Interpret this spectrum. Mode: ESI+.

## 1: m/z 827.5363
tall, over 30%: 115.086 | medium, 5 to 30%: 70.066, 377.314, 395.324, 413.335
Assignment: Small ions: 115.086 C5H11N2O+, 70.066 C4H8N+. Retention 17.7 min.

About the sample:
Source: Pseudovibrio ascidiaceicola
Acquired on: Q Exactive Plus
Preparation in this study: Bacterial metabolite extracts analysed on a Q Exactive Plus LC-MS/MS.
Material: bacterial metabolite extract
Setting: Wadden Sea isolate
Study: microbeMASST submission MPI Bremen
